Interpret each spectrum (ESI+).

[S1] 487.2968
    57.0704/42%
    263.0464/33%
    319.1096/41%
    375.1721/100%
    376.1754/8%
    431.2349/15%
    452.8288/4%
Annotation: [M+H]+ of C29H43O4P; best candidate, uncertain: CC(C)(C)c1cc2c(c(C(C)(C)C)c1)OP(=O)(O)Oc1c(cc(C(C)(C)C)cc1C(C)(C)C)C2. (p = 0.53). Elutes at 7.9 min.
Chance of each structure for C29H43O4P [M+H]+: CC(C)(C)c1cc2c(c(C(C)(C)C)c1)OP(=O)(O)Oc1c(cc(C(C)(C)C)cc1C(C)(C)C)C2, p=0.53; CC(C)(C)c1ccc2c(C(C)(C)C)c1Cc1c(C(C)(C)C)ccc(c1C(C)(C)C)OP(=O)(O)O2, p=0.04; COP1(=O)Oc2c(cc(C(C)(C)C)cc2C(C)(C)C)-c2cc(C(C)(C)C)cc(C(C)(C)C)c2O1, p=0.04; CC(C)(C)c1cc2c(c(C(C)(C)C)c1)Cc1c(cc(C(C)(C)C)cc1C(C)(C)C)OP(=O)(O)O2, p=0.04; not listed, p=0.35
Peak formulas, by exact mass: m/z 57.0704 C4H9+; m/z 263.0464 C13H12O4P+; m/z 319.1096 C17H20O4P+; m/z 375.1721 C21H28O4P+; m/z 431.2349 C25H36O4P+ loss of C4H8

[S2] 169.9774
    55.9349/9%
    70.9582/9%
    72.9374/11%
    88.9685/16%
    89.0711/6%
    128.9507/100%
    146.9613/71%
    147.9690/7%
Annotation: Reads as inorganic or metal-containing ion. (p = 0.80). Elutes at 8.0 min.

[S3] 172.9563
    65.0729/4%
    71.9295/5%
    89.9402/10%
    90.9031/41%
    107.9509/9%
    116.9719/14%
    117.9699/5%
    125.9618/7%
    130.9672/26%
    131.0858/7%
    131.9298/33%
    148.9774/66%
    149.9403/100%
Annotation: Reads as inorganic or metal-containing ion. (p = 0.80). Elutes at 8.3 min.

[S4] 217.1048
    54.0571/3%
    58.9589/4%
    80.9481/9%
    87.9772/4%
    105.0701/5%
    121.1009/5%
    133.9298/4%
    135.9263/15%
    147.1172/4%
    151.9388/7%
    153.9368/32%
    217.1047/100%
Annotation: Reads as inorganic or metal-containing ion. (p = 0.80). Elutes at 8.0 min.

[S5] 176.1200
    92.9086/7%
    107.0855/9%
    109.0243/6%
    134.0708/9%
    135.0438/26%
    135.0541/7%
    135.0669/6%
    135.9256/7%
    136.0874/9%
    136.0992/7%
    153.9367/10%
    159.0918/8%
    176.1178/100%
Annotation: Fragments with one fitting formula: 159.0918 C10H11N2+, 107.0855 C8H11+. Possible markers: 159.0918 (tryptophan immonium). Formula: undetermined. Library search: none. Elutes at 8.2 min.

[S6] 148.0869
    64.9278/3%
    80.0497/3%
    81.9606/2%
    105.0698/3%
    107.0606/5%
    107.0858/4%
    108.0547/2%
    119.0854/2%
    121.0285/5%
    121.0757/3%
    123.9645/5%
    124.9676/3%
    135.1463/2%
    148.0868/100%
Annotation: Ion formula C8H10N3+; adduct and structure open. This scan alone may not settle the call. Elutes at 7.9 min.

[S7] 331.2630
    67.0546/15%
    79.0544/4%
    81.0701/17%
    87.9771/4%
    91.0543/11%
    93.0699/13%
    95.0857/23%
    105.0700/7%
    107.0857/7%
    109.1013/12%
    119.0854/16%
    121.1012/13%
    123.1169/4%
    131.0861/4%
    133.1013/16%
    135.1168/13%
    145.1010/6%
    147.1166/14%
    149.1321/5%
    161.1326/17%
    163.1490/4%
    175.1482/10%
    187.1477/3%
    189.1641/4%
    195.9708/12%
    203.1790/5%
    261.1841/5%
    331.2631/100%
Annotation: Tentatively the lipid FA 22:4;O (C22H36O3, [M+H-H2O]+). (p = 0.82). Elutes at 7.9 min.
Peak formulas, by exact mass: m/z 67.0546 C5H7+; m/z 79.0544 C6H7+; m/z 81.0701 C6H9+; m/z 91.0543 C7H7+; m/z 93.0699 C7H9+; m/z 95.0857 C7H11+; m/z 105.0700 C8H9+; m/z 107.0857 C8H11+; m/z 109.1013 C8H13+; m/z 119.0854 C9H11+; m/z 121.1012 C9H13+; m/z 123.1169 C9H15+; m/z 131.0861 C10H11+; m/z 133.1013 C10H13+; m/z 135.1168 C10H15+; m/z 145.1010 C11H13+; m/z 147.1166 C11H15+; m/z 149.1321 C11H17+; m/z 161.1326 C12H17+; m/z 163.1490 C12H19+; m/z 175.1482 C13H19+; m/z 187.1477 C14H19+; m/z 189.1641 C14H21+; m/z 203.1790 C15H23+; m/z 261.1841 C17H25O2+ loss of C5H10; m/z 331.2631 C22H35O2+ (precursor)

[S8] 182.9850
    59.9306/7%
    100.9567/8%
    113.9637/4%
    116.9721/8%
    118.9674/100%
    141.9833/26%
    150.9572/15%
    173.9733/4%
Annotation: Reads as inorganic or metal-containing ion. (p = 0.80). Elutes at 7.9 min.

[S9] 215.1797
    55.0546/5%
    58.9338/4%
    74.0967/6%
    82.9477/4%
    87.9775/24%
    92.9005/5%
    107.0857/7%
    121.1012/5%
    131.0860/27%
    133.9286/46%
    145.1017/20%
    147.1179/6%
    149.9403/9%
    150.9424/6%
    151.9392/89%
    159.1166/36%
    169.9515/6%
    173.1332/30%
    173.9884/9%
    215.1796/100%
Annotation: Ion formula C16H23+; adduct and structure open. This scan alone may not settle the call. Elutes at 8.0 min.

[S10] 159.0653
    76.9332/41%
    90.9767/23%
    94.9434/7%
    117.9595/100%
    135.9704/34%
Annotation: Reads as inorganic or metal-containing ion. (p = 0.80). Elutes at 8.0 min.

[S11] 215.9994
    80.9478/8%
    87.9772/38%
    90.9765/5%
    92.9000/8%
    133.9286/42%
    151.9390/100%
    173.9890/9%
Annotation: Reads as inorganic or metal-containing ion. (p = 0.80). Elutes at 8.1 min.

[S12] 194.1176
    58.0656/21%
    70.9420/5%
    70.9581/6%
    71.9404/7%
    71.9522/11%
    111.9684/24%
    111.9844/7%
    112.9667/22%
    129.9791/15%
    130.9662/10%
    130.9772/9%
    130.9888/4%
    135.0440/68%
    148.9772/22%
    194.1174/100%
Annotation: C11H16NO2+; most likely C11H16NO2 as [M]+. No structure assigned. Elutes at 8.0 min.

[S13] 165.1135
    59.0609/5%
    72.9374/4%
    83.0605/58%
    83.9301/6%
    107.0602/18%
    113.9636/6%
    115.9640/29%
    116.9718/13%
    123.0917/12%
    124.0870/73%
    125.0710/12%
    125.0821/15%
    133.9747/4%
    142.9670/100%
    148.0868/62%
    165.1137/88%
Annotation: Best ion formula, uncertain: C8H13N4+. (p = 0.80). Elutes at 8.1 min.
Peak formulas, by exact mass: m/z 59.0609 C2H7N2+; m/z 83.0605 C4H7N2+ loss of C4H6N2; m/z 107.0602 C6H7N2+ loss of C2H6N2; m/z 123.0917 C7H11N2+ loss of CH2N2; m/z 124.0870 C6H10N3+ loss of C2H3N; m/z 125.0821 C5H9N4+ loss of C3H4; m/z 148.0868 C8H10N3+ loss of NH3; m/z 165.1137 C8H13N4+ (precursor)

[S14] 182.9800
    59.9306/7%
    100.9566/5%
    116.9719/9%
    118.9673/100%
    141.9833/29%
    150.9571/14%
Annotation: Reads as inorganic or metal-containing ion. (p = 0.80). Elutes at 8.2 min.

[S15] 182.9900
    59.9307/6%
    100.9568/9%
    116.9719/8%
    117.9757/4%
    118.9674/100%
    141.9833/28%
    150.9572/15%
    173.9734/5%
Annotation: Reads as inorganic or metal-containing ion. (p = 0.80). Elutes at 8.1 min.

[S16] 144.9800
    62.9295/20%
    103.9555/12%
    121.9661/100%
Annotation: Reads as inorganic or metal-containing ion. This scan alone may not settle the call. (p = 0.78). Elutes at 8.1 min.

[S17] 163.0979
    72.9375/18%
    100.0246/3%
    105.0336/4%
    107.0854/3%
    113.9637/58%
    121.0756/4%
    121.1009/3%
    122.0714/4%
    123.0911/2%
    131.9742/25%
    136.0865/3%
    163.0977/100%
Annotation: Fragments with one fitting formula: 136.0865 C7H10N3+, 122.0714 C6H8N3+, 121.1009 C9H13+, 121.0756 C7H9N2+. Formula: undetermined. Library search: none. Elutes at 8.0 min.

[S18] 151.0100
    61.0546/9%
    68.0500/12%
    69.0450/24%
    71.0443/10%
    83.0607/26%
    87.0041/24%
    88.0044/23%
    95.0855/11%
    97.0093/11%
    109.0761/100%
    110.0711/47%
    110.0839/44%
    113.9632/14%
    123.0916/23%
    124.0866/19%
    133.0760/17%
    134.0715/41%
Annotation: Precursor loses HPO3 to 71.0443. Formula: undetermined. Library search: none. Elutes at 8.1 min.

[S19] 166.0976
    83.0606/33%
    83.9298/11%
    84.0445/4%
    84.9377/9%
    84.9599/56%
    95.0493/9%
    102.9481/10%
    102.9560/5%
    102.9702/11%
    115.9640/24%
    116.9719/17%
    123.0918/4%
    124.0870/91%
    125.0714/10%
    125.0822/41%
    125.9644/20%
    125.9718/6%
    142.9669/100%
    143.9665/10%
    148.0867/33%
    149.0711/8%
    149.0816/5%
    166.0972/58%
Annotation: C8H12N3O+; most likely C8H11N3O as [M+H]+. No structure assigned. Elutes at 8.0 min.

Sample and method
Organism: Rattus
Mass spectrometer: Q Exactive
Study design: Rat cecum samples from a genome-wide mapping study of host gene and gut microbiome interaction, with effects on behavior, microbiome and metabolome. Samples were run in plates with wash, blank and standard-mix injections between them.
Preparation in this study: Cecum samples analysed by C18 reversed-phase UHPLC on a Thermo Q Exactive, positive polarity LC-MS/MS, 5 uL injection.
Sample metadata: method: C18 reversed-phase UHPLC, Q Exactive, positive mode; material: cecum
Project: SEED - Rat Cecum
